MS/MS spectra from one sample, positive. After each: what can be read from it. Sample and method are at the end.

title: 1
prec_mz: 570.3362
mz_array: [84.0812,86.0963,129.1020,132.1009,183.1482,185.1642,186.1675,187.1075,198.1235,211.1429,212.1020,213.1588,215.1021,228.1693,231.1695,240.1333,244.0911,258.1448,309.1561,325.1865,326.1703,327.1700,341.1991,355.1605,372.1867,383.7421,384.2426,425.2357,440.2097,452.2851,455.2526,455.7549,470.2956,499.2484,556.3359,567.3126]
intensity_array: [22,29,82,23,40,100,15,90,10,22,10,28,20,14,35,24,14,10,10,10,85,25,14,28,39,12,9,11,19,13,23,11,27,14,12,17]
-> Fragments with one fitting formula: 86.0963 C5H12N+, 84.0812 C5H10N+. Formula: undetermined. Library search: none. RT = 316 s

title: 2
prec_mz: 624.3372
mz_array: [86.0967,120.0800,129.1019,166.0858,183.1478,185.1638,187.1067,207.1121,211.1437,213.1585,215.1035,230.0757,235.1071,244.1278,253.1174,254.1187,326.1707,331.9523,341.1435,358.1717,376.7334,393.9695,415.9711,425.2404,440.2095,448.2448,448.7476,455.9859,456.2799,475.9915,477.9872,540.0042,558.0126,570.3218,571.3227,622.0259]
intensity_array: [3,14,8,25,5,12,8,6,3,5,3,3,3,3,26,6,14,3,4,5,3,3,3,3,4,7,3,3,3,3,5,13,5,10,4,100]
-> Best ion formula, uncertain: C32H50NO11+. The call may need more than this one scan. Some main peaks are unassigned, so the spectrum may be mixed. RT = 316 s

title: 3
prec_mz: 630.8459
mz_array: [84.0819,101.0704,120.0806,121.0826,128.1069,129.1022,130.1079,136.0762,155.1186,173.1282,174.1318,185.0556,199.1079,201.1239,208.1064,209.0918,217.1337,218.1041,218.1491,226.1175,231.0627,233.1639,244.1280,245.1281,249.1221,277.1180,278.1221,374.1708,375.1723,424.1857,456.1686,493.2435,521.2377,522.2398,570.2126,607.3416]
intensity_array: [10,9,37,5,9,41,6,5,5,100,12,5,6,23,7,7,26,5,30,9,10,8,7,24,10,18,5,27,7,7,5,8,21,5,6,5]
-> Fragments with one fitting formula: 101.0704 C4H9N2O+, 84.0819 C5H10N+. Formula: undetermined. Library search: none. RT = 328 s

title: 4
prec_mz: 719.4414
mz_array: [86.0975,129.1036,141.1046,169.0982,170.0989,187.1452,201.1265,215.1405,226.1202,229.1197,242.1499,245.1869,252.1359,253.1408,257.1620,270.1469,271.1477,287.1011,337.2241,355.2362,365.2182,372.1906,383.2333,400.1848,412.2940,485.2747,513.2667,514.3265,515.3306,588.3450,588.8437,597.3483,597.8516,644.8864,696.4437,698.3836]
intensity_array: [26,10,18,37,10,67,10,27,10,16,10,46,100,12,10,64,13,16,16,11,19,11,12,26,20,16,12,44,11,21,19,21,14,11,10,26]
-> Fragments with one fitting formula: 86.0975 C5H12N+. Formula: undetermined. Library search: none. RT = 343 s

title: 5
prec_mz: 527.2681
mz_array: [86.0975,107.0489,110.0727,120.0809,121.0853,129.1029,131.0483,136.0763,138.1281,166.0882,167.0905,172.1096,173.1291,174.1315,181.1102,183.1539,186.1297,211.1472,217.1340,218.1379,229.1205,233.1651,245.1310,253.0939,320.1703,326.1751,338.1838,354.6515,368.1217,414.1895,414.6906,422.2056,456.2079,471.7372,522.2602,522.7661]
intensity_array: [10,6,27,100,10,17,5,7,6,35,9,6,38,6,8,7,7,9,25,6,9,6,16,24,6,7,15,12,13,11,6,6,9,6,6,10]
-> Fragments with one fitting formula: 138.1281 C9H16N+, 86.0975 C5H12N+. Formula: undetermined. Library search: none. RT = 349 s

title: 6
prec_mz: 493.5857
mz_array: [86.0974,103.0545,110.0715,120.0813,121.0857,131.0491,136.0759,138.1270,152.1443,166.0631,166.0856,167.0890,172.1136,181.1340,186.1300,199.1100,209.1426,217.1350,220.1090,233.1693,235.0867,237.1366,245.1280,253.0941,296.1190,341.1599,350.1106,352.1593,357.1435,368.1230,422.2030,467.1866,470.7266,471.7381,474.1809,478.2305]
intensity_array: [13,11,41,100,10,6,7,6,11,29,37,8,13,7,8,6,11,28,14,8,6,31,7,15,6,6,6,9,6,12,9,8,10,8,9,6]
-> Fragments with one fitting formula: 152.1443 C10H18N+, 103.0545 C8H7+, 86.0974 C5H12N+. Formula: undetermined. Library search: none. RT = 349 s

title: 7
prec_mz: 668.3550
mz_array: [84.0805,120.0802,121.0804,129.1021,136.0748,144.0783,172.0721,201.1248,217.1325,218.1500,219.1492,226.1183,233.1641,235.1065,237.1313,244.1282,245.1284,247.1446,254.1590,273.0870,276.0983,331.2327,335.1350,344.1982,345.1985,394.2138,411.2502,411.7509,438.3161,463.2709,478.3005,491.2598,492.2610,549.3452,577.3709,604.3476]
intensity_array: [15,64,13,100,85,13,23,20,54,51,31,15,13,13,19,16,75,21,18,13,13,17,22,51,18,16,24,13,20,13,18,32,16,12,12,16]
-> Fragments with one fitting formula: 84.0805 C5H10N+. Formula: undetermined. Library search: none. RT = 358 s

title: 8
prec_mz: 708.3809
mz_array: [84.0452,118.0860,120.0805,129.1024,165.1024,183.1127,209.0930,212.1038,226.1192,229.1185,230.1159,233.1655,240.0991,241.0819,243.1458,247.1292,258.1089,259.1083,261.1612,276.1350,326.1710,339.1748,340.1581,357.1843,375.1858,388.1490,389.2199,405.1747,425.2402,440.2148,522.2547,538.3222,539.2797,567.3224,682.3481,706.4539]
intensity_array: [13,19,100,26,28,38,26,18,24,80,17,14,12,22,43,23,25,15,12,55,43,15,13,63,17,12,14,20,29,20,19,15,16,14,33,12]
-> Fragments with one fitting formula: 118.0860 C5H12NO2+, 84.0452 C4H6NO+. Formula: undetermined. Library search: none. RT = 358 s

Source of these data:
Sample origin: Solanum tuberosum
Instrument: maXis Impact
Preparation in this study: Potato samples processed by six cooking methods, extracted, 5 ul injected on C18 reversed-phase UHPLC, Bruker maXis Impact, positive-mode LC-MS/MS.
Material: potato tuber
Flesh color: White
Strain: Atlantic
Treatment: Baked
Method: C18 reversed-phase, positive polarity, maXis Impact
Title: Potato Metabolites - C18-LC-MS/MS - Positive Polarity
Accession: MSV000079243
